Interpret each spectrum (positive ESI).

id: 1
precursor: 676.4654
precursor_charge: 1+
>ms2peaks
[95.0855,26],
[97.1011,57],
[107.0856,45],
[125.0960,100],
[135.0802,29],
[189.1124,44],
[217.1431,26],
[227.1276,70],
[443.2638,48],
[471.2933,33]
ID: Ion formula probably C35H66NO11+. This scan alone may not settle the call. Elutes at 6.8 min.
Ranked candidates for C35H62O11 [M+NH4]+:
39% CCCCCCCCCc1ccc(OCCOCCOCCOCCOCCOCCOCCOCCOCCOC(C)=O)cc1
61% other
Annotated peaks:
95.0855: C7H11+
97.1011: C7H13+
107.0856: C8H11+
189.1124: C9H17O4+
217.1431: C11H21O4+
227.1276: C12H19O4+
443.2638: C23H39O8+
471.2933: C25H43O8+

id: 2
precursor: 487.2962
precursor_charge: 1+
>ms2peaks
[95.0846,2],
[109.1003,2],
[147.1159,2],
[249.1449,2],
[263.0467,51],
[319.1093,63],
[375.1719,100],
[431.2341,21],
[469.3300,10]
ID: Tentatively CC(C)(C)c1cc2c(c(C(C)(C)C)c1)OP(=O)(O)Oc1c(cc(C(C)(C)C)cc1C(C)(C)C)C2 (C29H43O4P, [M+H]+). Class: Organic phosphoric acids and derivatives. Elutes at 7.0 min.
Ranked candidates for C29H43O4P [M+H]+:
54% CC(C)(C)c1cc2c(c(C(C)(C)C)c1)OP(=O)(O)Oc1c(cc(C(C)(C)C)cc1C(C)(C)C)C2
4% CC(C)(C)c1ccc2c(C(C)(C)C)c1Cc1c(C(C)(C)C)ccc(c1C(C)(C)C)OP(=O)(O)O2
4% COP1(=O)Oc2c(cc(C(C)(C)C)cc2C(C)(C)C)-c2cc(C(C)(C)C)cc(C(C)(C)C)c2O1
4% CC(C)(C)c1cc2c(c(C(C)(C)C)c1)Cc1c(cc(C(C)(C)C)cc1C(C)(C)C)OP(=O)(O)O2
34% other
Annotated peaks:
263.0467: C13H12O4P+
319.1093: C17H20O4P+
375.1719: C21H28O4P+
431.2341: C25H36O4P+

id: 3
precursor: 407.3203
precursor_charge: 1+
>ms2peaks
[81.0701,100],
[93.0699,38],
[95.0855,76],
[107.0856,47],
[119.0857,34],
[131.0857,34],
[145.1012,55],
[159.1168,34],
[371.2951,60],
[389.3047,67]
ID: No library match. Formula: undetermined. Low-mass fragments fit 159.1168 C12H15+, 131.0857 C10H11+, 119.0857 C9H11+, 107.0856 C8H11+, 95.0855 C7H11+, 93.0699 C7H9+, 81.0701 C6H9+. Elutes at 7.2 min.

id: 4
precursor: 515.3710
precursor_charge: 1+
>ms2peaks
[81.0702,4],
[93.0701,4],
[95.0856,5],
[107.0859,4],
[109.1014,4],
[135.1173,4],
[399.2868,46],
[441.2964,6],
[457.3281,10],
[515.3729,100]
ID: Likely formula C30H52O5 ([M+Na]+, ion C30H52NaO5+). Elutes at 6.9 min.
Annotated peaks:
81.0702: C6H9+
93.0701: C7H9+
95.0856: C7H11+
107.0859: C8H11+
109.1014: C8H13+
135.1173: C10H15+
399.2868: C24H40NaO3+
441.2964: C26H42NaO4+
457.3281: C27H46NaO4+
515.3729: C30H52NaO5+ precursor

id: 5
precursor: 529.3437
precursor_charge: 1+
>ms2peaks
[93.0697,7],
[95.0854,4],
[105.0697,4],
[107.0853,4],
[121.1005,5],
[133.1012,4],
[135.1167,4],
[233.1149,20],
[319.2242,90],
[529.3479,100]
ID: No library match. Formula: undetermined. Low-mass fragments fit 93.0697 C7H9+. Elutes at 7.2 min.

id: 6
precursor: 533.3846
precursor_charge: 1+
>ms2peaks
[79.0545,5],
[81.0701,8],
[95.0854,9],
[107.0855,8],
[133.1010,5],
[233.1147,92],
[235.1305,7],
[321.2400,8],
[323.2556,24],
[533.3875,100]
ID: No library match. Ranked ion formulas (unconfirmed): C33H49N4O2+ (score 0.09, explains 93%). Low-mass fragments fit 107.0855 C8H11+, 95.0854 C7H11+, 81.0701 C6H9+, 79.0545 C6H7+. Elutes at 7.3 min.

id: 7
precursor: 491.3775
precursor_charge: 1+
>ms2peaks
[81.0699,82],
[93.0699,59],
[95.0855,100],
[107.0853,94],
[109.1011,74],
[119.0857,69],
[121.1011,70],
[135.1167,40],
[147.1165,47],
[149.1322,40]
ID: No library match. Formula: undetermined. Low-mass fragments fit 149.1322 C11H17+, 147.1165 C11H15+, 135.1167 C10H15+, 119.0857 C9H11+, 109.1011 C8H13+, 107.0853 C8H11+, 95.0855 C7H11+, 93.0699 C7H9+, 81.0699 C6H9+. Elutes at 7.0 min.

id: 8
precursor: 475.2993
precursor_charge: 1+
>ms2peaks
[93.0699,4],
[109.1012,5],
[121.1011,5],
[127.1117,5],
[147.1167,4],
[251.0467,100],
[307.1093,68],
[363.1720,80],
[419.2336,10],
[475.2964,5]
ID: Tentatively bis(2,4-ditert-butylphenyl) hydrogen phosphate, CC(C)(C)c1ccc(OP(=O)(O)Oc2ccc(C(C)(C)C)cc2C(C)(C)C)c(C(C)(C)C)c1 (C28H43O4P, [M+H]+). Elutes at 7.2 min.
Ranked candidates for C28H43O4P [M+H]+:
57% bis(2,4-ditert-butylphenyl) hydrogen phosphate, CC(C)(C)c1ccc(OP(=O)(O)Oc2ccc(C(C)(C)C)cc2C(C)(C)C)c(C(C)(C)C)c1
43% other
Annotated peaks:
93.0699: C7H9+
109.1012: C8H13+
127.1117: C8H15O+
147.1167: C11H15+
251.0467: C12H12O4P+
307.1093: C16H20O4P+
363.1720: C20H28O4P+
419.2336: C24H36O4P+
475.2964: C28H44O4P+ precursor

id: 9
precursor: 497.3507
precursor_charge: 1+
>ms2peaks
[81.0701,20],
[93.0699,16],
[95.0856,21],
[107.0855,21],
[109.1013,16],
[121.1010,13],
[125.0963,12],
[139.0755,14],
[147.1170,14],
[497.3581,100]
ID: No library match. Formula: undetermined. Low-mass fragments fit 147.1170 C11H15+, 109.1013 C8H13+, 107.0855 C8H11+, 95.0856 C7H11+, 93.0699 C7H9+, 81.0701 C6H9+. Elutes at 7.3 min.

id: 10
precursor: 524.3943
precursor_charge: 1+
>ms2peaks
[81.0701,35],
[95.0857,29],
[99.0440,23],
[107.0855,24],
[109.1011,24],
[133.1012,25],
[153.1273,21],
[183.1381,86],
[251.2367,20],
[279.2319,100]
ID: Ion formula probably C30H54NO6+. This scan alone may not settle the call. Elutes at 7.2 min.
Annotated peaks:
81.0701: C6H9+
95.0857: C7H11+
99.0440: C5H7O2+
107.0855: C8H11+
109.1011: C8H13+
153.1273: C10H17O+
183.1381: C11H19O2+
251.2367: C17H31O+
279.2319: C18H31O2+

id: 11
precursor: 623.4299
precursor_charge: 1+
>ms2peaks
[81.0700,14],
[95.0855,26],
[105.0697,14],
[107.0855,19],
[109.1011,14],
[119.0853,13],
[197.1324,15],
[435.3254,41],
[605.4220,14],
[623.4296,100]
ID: Ion formula probably C39H59O6+. Elutes at 6.9 min.
Annotated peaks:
81.0700: C6H9+
95.0855: C7H11+
105.0697: C8H9+
107.0855: C8H11+
109.1011: C8H13+
119.0853: C9H11+
197.1324: C15H17+
435.3254: C30H43O2+
605.4220: C39H57O5+
623.4296: C39H59O6+ precursor

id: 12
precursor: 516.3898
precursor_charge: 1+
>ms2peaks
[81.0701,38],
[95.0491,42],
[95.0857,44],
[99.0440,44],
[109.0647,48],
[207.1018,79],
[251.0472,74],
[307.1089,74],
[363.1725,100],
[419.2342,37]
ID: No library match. Formula: undetermined. Low-mass fragments fit 109.0647 C7H9O+, 99.0440 C5H7O2+, 95.0857 C7H11+, 95.0491 C6H7O+, 81.0701 C6H9+. Elutes at 7.2 min.

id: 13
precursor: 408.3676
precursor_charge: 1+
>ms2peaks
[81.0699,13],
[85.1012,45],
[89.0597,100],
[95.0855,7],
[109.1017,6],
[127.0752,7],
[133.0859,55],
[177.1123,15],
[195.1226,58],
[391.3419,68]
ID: Tentatively 2-[2-[2-(2-tetradecoxyethoxy)ethoxy]ethoxy]ethanol, CCCCCCCCCCCCCCOCCOCCOCCOCCO or a related isomer (C22H46O5, [M+NH4]+). Class: Organooxygen compounds. Elutes at 6.8 min.
Ranked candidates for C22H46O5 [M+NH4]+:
67% 2-[2-[2-(2-tetradecoxyethoxy)ethoxy]ethoxy]ethanol, CCCCCCCCCCCCCCOCCOCCOCCOCCO
33% other
Annotated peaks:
81.0699: C6H9+
85.1012: C6H13+
95.0855: C7H11+
109.1017: C8H13+
127.0752: C7H11O2+
195.1226: C8H19O5+
391.3419: C22H47O5+

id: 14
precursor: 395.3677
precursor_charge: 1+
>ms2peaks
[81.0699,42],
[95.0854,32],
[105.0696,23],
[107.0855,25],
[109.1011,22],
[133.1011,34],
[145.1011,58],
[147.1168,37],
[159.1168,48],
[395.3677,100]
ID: Likely formula C29H50O2 ([M+H-2H2O]+, ion C29H47+). Class: Steroids and steroid derivatives. Elutes at 7.0 min.
Annotated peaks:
81.0699: C6H9+
95.0854: C7H11+
105.0696: C8H9+
107.0855: C8H11+
109.1011: C8H13+
147.1168: C11H15+
159.1168: C12H15+
395.3677: C29H47+ precursor

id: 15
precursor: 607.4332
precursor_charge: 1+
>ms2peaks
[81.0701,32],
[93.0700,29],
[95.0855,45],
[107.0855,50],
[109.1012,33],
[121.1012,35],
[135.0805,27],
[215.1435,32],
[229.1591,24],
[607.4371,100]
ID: Ion formula probably C39H59O5+. This scan alone may not settle the call. Elutes at 7.1 min.
Annotated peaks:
81.0701: C6H9+
93.0700: C7H9+
95.0855: C7H11+
107.0855: C8H11+
109.1012: C8H13+
215.1435: C15H19O+
229.1591: C16H21O+
607.4371: C39H59O5+ precursor

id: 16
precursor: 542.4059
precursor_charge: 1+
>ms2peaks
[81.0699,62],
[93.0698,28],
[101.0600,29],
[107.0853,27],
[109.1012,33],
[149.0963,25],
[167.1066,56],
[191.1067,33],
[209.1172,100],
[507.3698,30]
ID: Ion formula probably C30H56NO7+. This ion alone may not settle the call. Elutes at 7.3 min.
Annotated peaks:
81.0699: C6H9+
93.0698: C7H9+
101.0600: C5H9O2+
107.0853: C8H11+
109.1012: C8H13+
149.0963: C10H13O+
167.1066: C10H15O2+
191.1067: C12H15O2+
209.1172: C12H17O3+
507.3698: C30H51O6+

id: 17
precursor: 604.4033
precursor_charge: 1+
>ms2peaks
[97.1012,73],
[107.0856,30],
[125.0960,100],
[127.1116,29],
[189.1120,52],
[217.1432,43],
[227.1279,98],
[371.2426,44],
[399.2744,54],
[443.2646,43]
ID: Likely formula C31H54O10 ([M+NH4]+, ion C31H58NO10+). Elutes at 7.2 min.
Annotated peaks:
97.1012: C7H13+
107.0856: C8H11+
127.1116: C8H15O+
189.1120: C9H17O4+
217.1432: C11H21O4+
227.1279: C12H19O4+
371.2426: C20H35O6+
399.2744: C22H39O6+
443.2646: C23H39O8+

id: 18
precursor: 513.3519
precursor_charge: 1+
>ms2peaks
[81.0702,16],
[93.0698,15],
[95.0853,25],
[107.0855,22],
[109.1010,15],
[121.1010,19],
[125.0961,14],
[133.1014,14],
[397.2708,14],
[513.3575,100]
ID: Likely formula C30H50O5 ([M+Na]+, ion C30H50NaO5+). This scan alone may not settle the call. Elutes at 6.8 min.
Annotated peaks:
81.0702: C6H9+
93.0698: C7H9+
95.0853: C7H11+
107.0855: C8H11+
109.1010: C8H13+
397.2708: C24H38NaO3+
513.3575: C30H50NaO5+ precursor

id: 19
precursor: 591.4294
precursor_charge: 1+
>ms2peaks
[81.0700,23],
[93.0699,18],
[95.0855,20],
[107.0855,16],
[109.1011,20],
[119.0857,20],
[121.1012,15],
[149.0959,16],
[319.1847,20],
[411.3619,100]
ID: Ion formula probably C31H60NO9+. The selected precursor is its M+1 isotope peak. Elutes at 7.2 min.

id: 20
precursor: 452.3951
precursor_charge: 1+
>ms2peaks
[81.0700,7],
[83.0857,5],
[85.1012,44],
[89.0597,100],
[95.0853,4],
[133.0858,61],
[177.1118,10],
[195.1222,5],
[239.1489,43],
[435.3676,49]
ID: Tentatively CCCCCCCCCCCCCCOCCOCCOCCOCCOCCO or a related isomer (C24H50O6, [M+NH4]+). This scan alone may not settle the call. Elutes at 6.8 min.
Ranked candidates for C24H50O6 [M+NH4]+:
63% CCCCCCCCCCCCCCOCCOCCOCCOCCOCCO
37% other
Annotated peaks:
81.0700: C6H9+
83.0857: C6H11+
85.1012: C6H13+
195.1222: C8H19O5+
239.1489: C10H23O6+
435.3676: C24H51O6+

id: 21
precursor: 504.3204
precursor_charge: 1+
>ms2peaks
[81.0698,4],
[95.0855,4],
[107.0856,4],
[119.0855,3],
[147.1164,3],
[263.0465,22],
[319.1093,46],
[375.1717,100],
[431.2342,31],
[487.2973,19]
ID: Tentatively CC(C)(C)c1cc2c(c(C(C)(C)C)c1)OP(=O)(O)Oc1c(cc(C(C)(C)C)cc1C(C)(C)C)C2 (C29H43O4P, [M+NH4]+). Elutes at 7.0 min.
Ranked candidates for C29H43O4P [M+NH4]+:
62% CC(C)(C)c1cc2c(c(C(C)(C)C)c1)OP(=O)(O)Oc1c(cc(C(C)(C)C)cc1C(C)(C)C)C2
38% other
Annotated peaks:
81.0698: C6H9+
107.0856: C8H11+
263.0465: C13H12O4P+
319.1093: C17H20O4P+
375.1717: C21H28O4P+
431.2342: C25H36O4P+
487.2973: C29H44O4P+

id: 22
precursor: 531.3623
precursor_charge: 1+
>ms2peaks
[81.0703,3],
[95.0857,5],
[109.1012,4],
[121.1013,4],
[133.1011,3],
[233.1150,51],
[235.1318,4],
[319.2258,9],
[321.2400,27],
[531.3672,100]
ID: Ion formula probably C30H52NaO6+. This scan alone may not settle the call. Elutes at 7.1 min.
Annotated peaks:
81.0703: C6H9+
95.0857: C7H11+
109.1012: C8H13+
233.1150: C12H18NaO3+
235.1318: C14H19O3+
321.2400: C18H34NaO3+
531.3672: C30H52NaO6+ precursor

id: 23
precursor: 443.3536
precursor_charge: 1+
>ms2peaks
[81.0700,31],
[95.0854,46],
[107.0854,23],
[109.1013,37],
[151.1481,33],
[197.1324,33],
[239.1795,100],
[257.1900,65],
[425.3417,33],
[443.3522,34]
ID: Likely formula C29H46O3 ([M+H]+, ion C29H47O3+). Class: Steroids and steroid derivatives. Elutes at 7.2 min.
Ranked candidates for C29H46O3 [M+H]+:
43% Nandrolone undecanoate, CCCCCCCCCCC(=O)OC1CCC2C3CCC4=CC(=O)CCC4C3CCC12C
3% CCCCCCCCCCC(=O)OC1CCC2(C)C(=CCC3C4CCC(=O)C4CCC32)C1
54% other
Annotated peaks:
81.0700: C6H9+
95.0854: C7H11+
107.0854: C8H11+
109.1013: C8H13+
151.1481: C11H19+
197.1324: C15H17+
239.1795: C18H23+
257.1900: C18H25O+
425.3417: C29H45O2+
443.3522: C29H47O3+ precursor

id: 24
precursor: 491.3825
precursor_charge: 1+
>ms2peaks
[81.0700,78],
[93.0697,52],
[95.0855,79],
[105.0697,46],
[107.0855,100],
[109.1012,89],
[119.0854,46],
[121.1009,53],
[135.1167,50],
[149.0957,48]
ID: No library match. Ranked ion formulas (unconfirmed): C29H51N2O4+ (score 0.24, explains 96%). Low-mass fragments fit 135.1167 C10H15+, 119.0854 C9H11+, 109.1012 C8H13+, 107.0855 C8H11+, 105.0697 C8H9+, 95.0855 C7H11+, 93.0697 C7H9+, 81.0700 C6H9+. Elutes at 7.0 min.

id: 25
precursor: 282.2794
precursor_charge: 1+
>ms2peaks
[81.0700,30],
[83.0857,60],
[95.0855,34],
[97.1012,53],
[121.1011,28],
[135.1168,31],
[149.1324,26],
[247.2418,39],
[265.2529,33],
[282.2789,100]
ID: A weak lead: FA 18:1 amide, C18H35NO, [M+H]+. Elutes at 7.2 min.
Annotated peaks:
81.0700: C6H9+
83.0857: C6H11+
95.0855: C7H11+
97.1012: C7H13+
135.1168: C10H15+
149.1324: C11H17+
247.2418: C18H31+
265.2529: C18H33O+
282.2789: C18H36NO+ precursor

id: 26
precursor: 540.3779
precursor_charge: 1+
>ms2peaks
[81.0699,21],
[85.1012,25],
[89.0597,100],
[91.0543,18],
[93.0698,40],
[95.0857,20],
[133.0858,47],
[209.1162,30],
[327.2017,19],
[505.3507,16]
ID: Ion formula probably C27H50N5O6+. The call may need more than this one scan. Elutes at 6.9 min.
Annotated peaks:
81.0699: C6H9+
85.1012: C6H13+
91.0543: C7H7+
93.0698: C7H9+
95.0857: C7H11+
209.1162: C12H17O3+
327.2017: C15H27N4O4+

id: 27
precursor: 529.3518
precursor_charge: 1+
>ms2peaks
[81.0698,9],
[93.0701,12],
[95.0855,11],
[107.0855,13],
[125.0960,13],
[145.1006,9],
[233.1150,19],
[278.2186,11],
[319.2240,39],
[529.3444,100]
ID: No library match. Formula: undetermined. Low-mass fragments fit 107.0855 C8H11+, 95.0855 C7H11+, 93.0701 C7H9+, 81.0698 C6H9+. Elutes at 7.3 min.

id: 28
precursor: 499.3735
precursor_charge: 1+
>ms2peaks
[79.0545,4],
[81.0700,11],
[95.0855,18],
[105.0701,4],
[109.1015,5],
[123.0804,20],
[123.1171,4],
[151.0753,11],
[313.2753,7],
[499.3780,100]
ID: Ion formula probably C30H52NaO4+. This scan alone may not settle the call. Elutes at 7.2 min.
Annotated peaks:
79.0545: C6H7+
81.0700: C6H9+
95.0855: C7H11+
105.0701: C8H9+
109.1015: C8H13+
123.1171: C9H15+
151.0753: C9H11O2+
499.3780: C30H52NaO4+ precursor

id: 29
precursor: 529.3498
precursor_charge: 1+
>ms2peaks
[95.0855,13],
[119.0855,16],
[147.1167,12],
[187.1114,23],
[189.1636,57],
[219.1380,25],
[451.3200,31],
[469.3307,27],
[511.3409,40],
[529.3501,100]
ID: Ion formula probably C30H50NaO6+. This scan alone may not settle the call. Elutes at 6.9 min.
Annotated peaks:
95.0855: C7H11+
119.0855: C9H11+
147.1167: C11H15+
187.1114: C13H15O+
189.1636: C14H21+
219.1380: C14H19O2+
511.3409: C30H48NaO5+
529.3501: C30H50NaO6+ precursor

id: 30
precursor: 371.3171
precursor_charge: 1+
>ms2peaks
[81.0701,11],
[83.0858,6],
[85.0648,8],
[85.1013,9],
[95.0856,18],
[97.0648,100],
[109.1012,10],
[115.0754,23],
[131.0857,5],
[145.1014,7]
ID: Ion formula probably C22H43O4+. This ion alone may not settle the call. Elutes at 7.1 min.
Annotated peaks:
81.0701: C6H9+
83.0858: C6H11+
85.0648: C5H9O+
85.1013: C6H13+
95.0856: C7H11+
97.0648: C6H9O+
109.1012: C8H13+
115.0754: C6H11O2+
131.0857: C10H11+

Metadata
Study organism: Homo sapiens
Mass spectrometer: Q Exactive
Preparation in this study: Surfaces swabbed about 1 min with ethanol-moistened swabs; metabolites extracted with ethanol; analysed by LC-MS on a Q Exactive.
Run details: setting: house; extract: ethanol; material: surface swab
Title: Homechem LCMS data
